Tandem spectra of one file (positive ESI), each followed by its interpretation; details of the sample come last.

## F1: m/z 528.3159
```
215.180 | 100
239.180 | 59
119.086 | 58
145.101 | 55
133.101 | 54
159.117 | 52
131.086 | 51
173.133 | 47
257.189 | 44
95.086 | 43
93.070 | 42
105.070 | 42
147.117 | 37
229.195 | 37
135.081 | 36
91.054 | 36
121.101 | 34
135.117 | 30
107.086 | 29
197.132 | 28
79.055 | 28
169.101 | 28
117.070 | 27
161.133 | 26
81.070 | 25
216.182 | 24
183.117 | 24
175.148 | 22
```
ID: Small ions: 173.133 C13H17+, 169.101 C13H13+, 161.133 C12H17+, 159.117 C12H15+, 147.117 C11H15+, 145.101 C11H13+, 135.117 C10H15+, 135.081 C9H11O+, 133.101 C10H13+, 131.086 C10H11+, 121.101 C9H13+, 119.086 C9H11+, 117.070 C9H9+, 107.086 C8H11+, 105.070 C8H9+, 95.086 C7H11+, 93.070 C7H9+, 91.054 C7H7+, 81.070 C6H9+, 79.055 C6H7+. Elutes at 585 s.

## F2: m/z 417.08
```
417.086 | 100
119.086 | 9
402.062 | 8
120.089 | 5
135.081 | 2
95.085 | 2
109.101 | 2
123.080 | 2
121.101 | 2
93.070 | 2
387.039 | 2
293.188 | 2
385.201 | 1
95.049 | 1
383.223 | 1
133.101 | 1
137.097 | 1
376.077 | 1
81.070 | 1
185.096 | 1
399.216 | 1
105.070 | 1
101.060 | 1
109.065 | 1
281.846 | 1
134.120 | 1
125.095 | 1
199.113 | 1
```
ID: Small ions: 137.097 C9H13O+, 135.081 C9H11O+, 133.101 C10H13+, 123.080 C8H11O+, 121.101 C9H13+, 119.086 C9H11+, 109.101 C8H13+, 109.065 C7H9O+, 105.070 C8H9+, 101.060 C5H9O2+, 95.085 C7H11+, 95.049 C6H7O+, 93.070 C7H9+, 81.070 C6H9+. Elutes at 577 s.

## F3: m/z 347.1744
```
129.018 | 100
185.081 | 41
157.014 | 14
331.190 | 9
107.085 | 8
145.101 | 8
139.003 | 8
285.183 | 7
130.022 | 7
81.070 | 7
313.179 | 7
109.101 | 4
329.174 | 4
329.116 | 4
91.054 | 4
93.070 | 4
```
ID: Small ions: 145.101 C11H13+, 107.085 C8H11+, 81.070 C6H9+. Elutes at 575 s.

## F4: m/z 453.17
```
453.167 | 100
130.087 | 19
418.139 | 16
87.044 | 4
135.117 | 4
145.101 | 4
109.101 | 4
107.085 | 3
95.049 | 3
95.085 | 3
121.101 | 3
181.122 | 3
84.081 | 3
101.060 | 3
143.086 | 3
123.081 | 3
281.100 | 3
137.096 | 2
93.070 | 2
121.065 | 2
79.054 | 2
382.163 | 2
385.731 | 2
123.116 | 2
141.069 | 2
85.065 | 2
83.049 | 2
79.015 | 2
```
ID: Small ions: 145.101 C11H13+, 143.086 C11H11+, 141.069 C11H9+, 137.096 C9H13O+, 135.117 C10H15+, 130.087 C6H12NO2+, 123.116 C9H15+, 123.081 C8H11O+, 121.101 C9H13+, 109.101 C8H13+, 107.085 C8H11+, 95.085 C7H11+, 93.070 C7H9+, 87.044 C4H7O2+, 84.081 C5H10N+, 83.049 C5H7O+, 79.054 C6H7+. Elutes at 579 s.

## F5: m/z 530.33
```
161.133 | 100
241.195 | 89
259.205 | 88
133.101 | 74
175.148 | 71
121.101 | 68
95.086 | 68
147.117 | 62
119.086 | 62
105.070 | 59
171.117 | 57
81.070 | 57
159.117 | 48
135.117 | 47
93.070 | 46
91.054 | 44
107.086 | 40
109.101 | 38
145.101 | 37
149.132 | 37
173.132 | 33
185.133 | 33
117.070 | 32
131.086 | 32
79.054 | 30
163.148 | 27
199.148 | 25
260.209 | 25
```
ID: Small ions: 173.132 C13H17+, 171.117 C13H15+, 163.148 C12H19+, 161.133 C12H17+, 159.117 C12H15+, 149.132 C11H17+, 147.117 C11H15+, 145.101 C11H13+, 135.117 C10H15+, 133.101 C10H13+, 131.086 C10H11+, 121.101 C9H13+, 119.086 C9H11+, 117.070 C9H9+, 109.101 C8H13+, 107.086 C8H11+, 105.070 C8H9+, 95.086 C7H11+, 93.070 C7H9+, 91.054 C7H7+, 81.070 C6H9+, 79.054 C6H7+. Elutes at 587 s.

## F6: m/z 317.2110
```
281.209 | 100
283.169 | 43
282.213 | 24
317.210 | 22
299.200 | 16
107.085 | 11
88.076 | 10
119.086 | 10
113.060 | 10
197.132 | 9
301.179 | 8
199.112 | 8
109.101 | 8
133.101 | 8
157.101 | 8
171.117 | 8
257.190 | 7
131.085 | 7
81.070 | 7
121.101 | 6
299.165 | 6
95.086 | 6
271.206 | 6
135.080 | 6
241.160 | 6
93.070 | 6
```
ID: Small ions: 171.117 C13H15+, 157.101 C12H13+, 133.101 C10H13+, 131.085 C10H11+, 121.101 C9H13+, 119.086 C9H11+, 113.060 C6H9O2+, 109.101 C8H13+, 107.085 C8H11+, 95.086 C7H11+, 93.070 C7H9+, 88.076 C4H10NO+, 81.070 C6H9+. Elutes at 583 s.

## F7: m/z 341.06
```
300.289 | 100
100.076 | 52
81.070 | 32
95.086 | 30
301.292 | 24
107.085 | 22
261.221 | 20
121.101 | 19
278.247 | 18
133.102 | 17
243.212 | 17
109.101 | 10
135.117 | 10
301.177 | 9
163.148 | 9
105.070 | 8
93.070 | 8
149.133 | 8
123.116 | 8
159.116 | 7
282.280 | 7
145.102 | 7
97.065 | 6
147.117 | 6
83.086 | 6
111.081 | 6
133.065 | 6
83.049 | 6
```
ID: Small ions: 135.117 C10H15+, 133.102 C10H13+, 123.116 C9H15+, 121.101 C9H13+, 111.081 C7H11O+, 109.101 C8H13+, 107.085 C8H11+, 105.070 C8H9+, 97.065 C6H9O+, 95.086 C7H11+, 93.070 C7H9+, 83.086 C6H11+, 83.049 C5H7O+, 81.070 C6H9+. Elutes at 589 s.

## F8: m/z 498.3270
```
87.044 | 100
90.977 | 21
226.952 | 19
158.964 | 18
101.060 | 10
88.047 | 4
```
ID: Small ions: 101.060 C5H9O2+, 87.044 C4H7O2+. Elutes at 586 s.

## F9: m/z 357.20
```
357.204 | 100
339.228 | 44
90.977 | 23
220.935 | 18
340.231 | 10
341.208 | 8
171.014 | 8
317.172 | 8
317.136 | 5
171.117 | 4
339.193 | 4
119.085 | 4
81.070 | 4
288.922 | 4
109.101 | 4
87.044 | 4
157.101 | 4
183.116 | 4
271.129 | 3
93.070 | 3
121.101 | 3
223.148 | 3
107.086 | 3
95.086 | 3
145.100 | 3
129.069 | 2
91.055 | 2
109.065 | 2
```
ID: Small ions: 171.117 C13H15+, 157.101 C12H13+, 129.069 C10H9+, 121.101 C9H13+, 119.085 C9H11+, 109.101 C8H13+, 109.065 C7H9O+, 107.086 C8H11+, 95.086 C7H11+, 93.070 C7H9+, 91.055 C7H7+, 87.044 C4H7O2+, 81.070 C6H9+. Elutes at 577 s.

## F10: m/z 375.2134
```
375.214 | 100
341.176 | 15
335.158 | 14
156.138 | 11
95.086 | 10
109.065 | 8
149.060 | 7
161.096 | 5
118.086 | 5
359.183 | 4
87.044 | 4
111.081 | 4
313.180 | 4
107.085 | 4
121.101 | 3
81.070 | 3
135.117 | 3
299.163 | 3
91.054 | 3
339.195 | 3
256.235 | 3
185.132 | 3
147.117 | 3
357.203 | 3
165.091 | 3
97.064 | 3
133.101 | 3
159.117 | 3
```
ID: Small ions: 159.117 C12H15+, 147.117 C11H15+, 135.117 C10H15+, 133.101 C10H13+, 121.101 C9H13+, 118.086 C5H12NO2+, 111.081 C7H11O+, 107.085 C8H11+, 95.086 C7H11+, 91.054 C7H7+, 87.044 C4H7O2+, 81.070 C6H9+. Elutes at 594 s.

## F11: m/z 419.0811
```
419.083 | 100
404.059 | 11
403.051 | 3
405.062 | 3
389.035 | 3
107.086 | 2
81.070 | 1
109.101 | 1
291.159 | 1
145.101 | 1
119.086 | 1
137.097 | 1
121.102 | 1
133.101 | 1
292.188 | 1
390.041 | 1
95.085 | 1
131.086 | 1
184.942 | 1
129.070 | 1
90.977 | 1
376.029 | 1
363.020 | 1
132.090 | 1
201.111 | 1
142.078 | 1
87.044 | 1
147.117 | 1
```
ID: Small ions: 145.101 C11H13+, 137.097 C9H13O+, 133.101 C10H13+, 131.086 C10H11+, 129.070 C10H9+, 121.102 C9H13+, 119.086 C9H11+, 109.101 C8H13+, 107.086 C8H11+, 95.085 C7H11+, 81.070 C6H9+. Elutes at 572 s.

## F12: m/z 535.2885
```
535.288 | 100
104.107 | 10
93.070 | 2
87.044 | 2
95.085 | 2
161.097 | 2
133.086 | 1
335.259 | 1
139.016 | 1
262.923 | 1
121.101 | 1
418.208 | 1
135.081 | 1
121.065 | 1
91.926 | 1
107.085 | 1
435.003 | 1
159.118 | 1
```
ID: Small ions: 121.101 C9H13+, 121.065 C8H9O+, 107.085 C8H11+, 104.107 C5H14NO+, 95.085 C7H11+, 93.070 C7H9+, 87.044 C4H7O2+. Elutes at 587 s.

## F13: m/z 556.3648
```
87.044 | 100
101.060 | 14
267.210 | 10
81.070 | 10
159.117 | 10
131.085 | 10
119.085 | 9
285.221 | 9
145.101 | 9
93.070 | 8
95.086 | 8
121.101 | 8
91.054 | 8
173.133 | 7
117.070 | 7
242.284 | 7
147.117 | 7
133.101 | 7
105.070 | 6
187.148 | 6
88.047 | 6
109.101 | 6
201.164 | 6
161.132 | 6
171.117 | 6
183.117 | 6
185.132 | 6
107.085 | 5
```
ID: Small ions: 173.133 C13H17+, 171.117 C13H15+, 161.132 C12H17+, 159.117 C12H15+, 147.117 C11H15+, 145.101 C11H13+, 133.101 C10H13+, 131.085 C10H11+, 121.101 C9H13+, 119.085 C9H11+, 117.070 C9H9+, 109.101 C8H13+, 107.085 C8H11+, 105.070 C8H9+, 101.060 C5H9O2+, 95.086 C7H11+, 93.070 C7H9+, 91.054 C7H7+, 87.044 C4H7O2+, 81.070 C6H9+. Elutes at 604 s.

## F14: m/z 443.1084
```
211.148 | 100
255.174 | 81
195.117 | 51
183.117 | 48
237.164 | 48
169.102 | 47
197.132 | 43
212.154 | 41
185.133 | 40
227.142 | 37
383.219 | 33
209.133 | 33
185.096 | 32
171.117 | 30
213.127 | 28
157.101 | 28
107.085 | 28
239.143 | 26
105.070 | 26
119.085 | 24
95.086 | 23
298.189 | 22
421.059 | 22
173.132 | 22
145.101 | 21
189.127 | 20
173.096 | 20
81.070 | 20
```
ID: Small ions: 173.132 C13H17+, 171.117 C13H15+, 169.102 C13H13+, 157.101 C12H13+, 145.101 C11H13+, 119.085 C9H11+, 107.085 C8H11+, 105.070 C8H9+, 95.086 C7H11+, 81.070 C6H9+. Elutes at 588 s.

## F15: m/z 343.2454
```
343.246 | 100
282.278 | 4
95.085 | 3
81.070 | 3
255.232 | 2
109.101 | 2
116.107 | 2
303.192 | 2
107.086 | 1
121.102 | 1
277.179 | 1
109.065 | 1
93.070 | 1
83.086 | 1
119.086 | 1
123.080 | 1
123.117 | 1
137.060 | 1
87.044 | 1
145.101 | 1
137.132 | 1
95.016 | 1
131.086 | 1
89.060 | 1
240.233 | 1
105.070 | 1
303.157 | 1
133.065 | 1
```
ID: Small ions: 145.101 C11H13+, 137.132 C10H17+, 137.060 C8H9O2+, 131.086 C10H11+, 123.117 C9H15+, 121.102 C9H13+, 119.086 C9H11+, 109.101 C8H13+, 109.065 C7H9O+, 107.086 C8H11+, 105.070 C8H9+, 95.085 C7H11+, 93.070 C7H9+, 89.060 C4H9O2+, 87.044 C4H7O2+, 83.086 C6H11+, 81.070 C6H9+. Elutes at 601 s.

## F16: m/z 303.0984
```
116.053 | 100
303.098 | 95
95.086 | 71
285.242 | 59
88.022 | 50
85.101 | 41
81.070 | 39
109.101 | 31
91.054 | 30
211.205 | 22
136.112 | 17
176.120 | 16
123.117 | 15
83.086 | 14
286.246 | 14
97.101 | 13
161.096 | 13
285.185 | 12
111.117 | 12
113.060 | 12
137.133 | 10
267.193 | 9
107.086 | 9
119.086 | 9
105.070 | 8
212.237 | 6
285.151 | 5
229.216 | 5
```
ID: Small ions: 137.133 C10H17+, 123.117 C9H15+, 119.086 C9H11+, 111.117 C8H15+, 109.101 C8H13+, 107.086 C8H11+, 105.070 C8H9+, 97.101 C7H13+, 95.086 C7H11+, 91.054 C7H7+, 85.101 C6H13+, 83.086 C6H11+, 81.070 C6H9+. Elutes at 589 s.

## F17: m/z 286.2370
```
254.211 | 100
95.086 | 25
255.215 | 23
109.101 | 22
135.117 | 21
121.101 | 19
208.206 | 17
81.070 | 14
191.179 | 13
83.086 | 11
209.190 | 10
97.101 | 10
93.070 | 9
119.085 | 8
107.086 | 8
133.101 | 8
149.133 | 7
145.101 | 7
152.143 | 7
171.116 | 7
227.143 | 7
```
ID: Small ions: 152.143 C10H18N+, 109.101 C8H13+, 97.101 C7H13+, 95.086 C7H11+, 83.086 C6H11+, 81.070 C6H9+. Elutes at 599 s.

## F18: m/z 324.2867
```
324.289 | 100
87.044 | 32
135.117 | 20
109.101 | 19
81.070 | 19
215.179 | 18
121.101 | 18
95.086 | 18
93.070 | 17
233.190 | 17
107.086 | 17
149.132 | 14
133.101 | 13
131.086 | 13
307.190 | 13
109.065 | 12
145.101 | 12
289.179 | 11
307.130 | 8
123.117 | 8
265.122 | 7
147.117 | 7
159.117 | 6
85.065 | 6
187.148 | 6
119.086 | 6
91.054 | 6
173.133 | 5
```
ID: Small ions: 123.117 C9H15+, 121.101 C9H13+, 119.086 C9H11+, 109.101 C8H13+, 109.065 C7H9O+, 107.086 C8H11+, 95.086 C7H11+, 93.070 C7H9+, 91.054 C7H7+, 87.044 C4H7O2+, 85.065 C5H9O+, 81.070 C6H9+. Elutes at 577 s.

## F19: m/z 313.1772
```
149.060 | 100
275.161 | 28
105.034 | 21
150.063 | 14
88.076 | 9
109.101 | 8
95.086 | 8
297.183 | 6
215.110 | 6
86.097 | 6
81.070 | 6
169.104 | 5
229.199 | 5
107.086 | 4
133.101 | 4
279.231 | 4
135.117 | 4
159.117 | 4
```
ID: Small ions: 109.101 C8H13+, 95.086 C7H11+, 88.076 C4H10NO+, 86.097 C5H12N+, 81.070 C6H9+. Elutes at 595 s.

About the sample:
Source given for the study: environmental samples
Acquired on: Q Exactive
Preparation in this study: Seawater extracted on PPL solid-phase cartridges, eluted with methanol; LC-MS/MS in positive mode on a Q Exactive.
Run details: method: positive mode; extract: PPL solid-phase extraction; material: seawater dissolved organic matter
Study: Marine DOM Hawaii K-Bay Survey
Keywords: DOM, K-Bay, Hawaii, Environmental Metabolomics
